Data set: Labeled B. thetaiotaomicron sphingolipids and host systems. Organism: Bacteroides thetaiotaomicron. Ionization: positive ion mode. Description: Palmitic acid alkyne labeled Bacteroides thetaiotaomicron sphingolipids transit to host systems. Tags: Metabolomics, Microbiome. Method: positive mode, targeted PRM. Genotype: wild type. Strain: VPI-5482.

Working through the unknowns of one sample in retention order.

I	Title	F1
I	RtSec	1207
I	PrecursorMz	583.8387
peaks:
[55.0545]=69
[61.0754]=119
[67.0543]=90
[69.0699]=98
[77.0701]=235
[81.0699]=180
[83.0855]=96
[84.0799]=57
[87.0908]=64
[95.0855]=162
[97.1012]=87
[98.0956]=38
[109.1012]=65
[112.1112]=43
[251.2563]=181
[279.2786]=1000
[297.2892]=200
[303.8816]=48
Low-mass fragments fit 95.0855 C7H11+, 81.0699 C6H9+, 69.0699 C5H9+.

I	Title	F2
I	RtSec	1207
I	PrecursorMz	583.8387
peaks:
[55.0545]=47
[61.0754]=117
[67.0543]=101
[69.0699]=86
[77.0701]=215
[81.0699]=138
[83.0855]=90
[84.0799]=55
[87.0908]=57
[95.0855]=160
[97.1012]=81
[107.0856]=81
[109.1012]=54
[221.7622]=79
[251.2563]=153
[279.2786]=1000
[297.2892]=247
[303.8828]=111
Low-mass fragments fit 95.0855 C7H11+, 81.0699 C6H9+, 67.0543 C5H7+.

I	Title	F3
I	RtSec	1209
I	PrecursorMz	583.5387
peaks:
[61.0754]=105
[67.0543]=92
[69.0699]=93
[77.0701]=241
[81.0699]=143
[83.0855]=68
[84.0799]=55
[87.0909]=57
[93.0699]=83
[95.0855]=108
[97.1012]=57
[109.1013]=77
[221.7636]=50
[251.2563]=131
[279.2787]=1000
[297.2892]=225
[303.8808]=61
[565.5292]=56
Candidate ion formulas, none certain: C35H71N2O4+, score 0.70. The first would be C35H70N2O4 as [M+H]+. If C35H71N2O4+: fragment formulas: 297.2892 C18H37N2O+, 279.2787 C18H35N2+, 77.0701 C2H9N2O+.

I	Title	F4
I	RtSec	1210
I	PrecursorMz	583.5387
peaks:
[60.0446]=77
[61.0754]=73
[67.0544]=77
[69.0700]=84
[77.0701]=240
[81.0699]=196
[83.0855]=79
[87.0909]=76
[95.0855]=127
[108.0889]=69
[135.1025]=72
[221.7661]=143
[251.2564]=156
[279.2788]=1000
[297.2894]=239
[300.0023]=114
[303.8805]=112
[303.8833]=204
Candidate ion formulas, none certain: C35H71N2O4+, score 0.70. The first would be C35H70N2O4 as [M+H]+. If C35H71N2O4+: fragment formulas: 279.2788 C18H35N2+, 77.0701 C2H9N2O+.
